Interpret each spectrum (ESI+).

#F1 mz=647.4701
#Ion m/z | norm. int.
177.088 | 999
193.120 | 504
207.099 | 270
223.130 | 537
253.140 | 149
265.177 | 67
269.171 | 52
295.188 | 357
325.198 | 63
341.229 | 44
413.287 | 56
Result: No annotation. RT 7.8 min.

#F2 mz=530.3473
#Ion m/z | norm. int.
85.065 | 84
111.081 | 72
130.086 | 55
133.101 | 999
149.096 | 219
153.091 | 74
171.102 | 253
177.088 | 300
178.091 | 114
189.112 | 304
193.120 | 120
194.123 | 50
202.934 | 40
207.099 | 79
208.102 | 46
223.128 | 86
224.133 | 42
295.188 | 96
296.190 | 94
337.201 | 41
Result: Likely formula C31H44O6 ([M+NH4]+, ion C31H48NO6+). RT 7.8 min.
Assigned peaks: 85.065 C5H9O+ | 111.081 C7H11O+ | 133.101 C10H13+ | 149.096 C10H13O+ | 153.091 C9H13O2+ | 171.102 C9H15O3+ | 189.112 C9H17O4+ | 337.201 C19H29O5+ (loss of C12H19NO)

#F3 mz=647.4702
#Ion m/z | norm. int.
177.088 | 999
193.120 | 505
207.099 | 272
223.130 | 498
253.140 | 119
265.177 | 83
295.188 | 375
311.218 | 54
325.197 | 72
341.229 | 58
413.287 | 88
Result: Tentative composition C33H68NaO10+. Another ion of the same compound would help confirm this. RT 7.8 min.

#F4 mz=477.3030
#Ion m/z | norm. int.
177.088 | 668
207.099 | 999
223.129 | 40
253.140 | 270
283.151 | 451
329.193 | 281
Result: Unknown. RT 7.8 min.

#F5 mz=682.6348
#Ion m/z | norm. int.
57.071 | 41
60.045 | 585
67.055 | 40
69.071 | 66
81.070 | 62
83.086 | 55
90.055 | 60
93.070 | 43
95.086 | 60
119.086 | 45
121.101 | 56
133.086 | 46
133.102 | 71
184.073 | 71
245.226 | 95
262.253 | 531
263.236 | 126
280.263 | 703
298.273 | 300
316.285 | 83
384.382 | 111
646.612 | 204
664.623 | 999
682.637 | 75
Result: Composition C42H84NO5+; not identified further. RT 7.8 min.

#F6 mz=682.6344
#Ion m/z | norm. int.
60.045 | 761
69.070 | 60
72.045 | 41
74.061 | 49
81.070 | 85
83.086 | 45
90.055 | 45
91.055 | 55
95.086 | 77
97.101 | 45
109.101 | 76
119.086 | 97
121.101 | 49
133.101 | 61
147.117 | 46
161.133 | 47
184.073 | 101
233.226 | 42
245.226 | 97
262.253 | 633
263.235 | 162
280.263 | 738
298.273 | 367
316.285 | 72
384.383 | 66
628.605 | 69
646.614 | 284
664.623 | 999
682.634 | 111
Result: Likely formula C42H83NO5 ([M+H]+, ion C42H84NO5+). RT 7.9 min.
Assigned peaks: 60.045 C2H6NO+ | 69.070 C5H9+ | 72.045 C3H6NO+ | 74.061 C3H8NO+ | 81.070 C6H9+ | 83.086 C6H11+ | 90.055 C3H8NO2+ | 91.055 C7H7+ | 95.086 C7H11+ | 97.101 C7H13+ | 109.101 C8H13+ | 119.086 C9H11+ | 121.101 C9H13+ | 133.101 C10H13+ | 147.117 C11H15+ | 161.133 C12H17+ | 184.073 C9H12O4+• | 245.226 C18H29+ | 316.285 C18H38NO3+ | 384.383 C24H50NO2+ | 628.605 C42H78NO2+ (loss of 3 H2O) | 646.614 C42H80NO3+ (loss of 2 H2O) | 664.623 C42H82NO4+ (loss of H2O) | 682.634 C42H84NO5+ (precursor)

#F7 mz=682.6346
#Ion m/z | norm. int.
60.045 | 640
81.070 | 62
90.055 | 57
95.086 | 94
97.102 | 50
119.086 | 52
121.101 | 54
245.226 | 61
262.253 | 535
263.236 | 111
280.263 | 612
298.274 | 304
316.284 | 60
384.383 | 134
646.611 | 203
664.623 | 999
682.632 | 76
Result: Likely formula C42H83NO5 ([M+H]+, ion C42H84NO5+). RT 7.9 min.
Assigned peaks: 60.045 C2H6NO+ | 81.070 C6H9+ | 90.055 C3H8NO2+ | 95.086 C7H11+ | 97.102 C7H13+ | 119.086 C9H11+ | 121.101 C9H13+ | 262.253 C18H32N+ | 664.623 C42H82NO4+ (loss of H2O) | 682.632 C42H84NO5+ (precursor)

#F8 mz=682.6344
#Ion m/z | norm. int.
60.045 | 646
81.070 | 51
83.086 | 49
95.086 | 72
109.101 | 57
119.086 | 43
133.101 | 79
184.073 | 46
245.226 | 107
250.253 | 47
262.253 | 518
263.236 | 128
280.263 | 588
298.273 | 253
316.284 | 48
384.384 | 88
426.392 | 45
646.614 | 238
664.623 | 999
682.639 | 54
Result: Composition C42H84NO5+; not identified further. RT 7.9 min.

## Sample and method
Species: Ulmus rubra
Acquired on: Orbitrap Fusion
Material: leaf
Setting: botanical garden, adult live plants
Data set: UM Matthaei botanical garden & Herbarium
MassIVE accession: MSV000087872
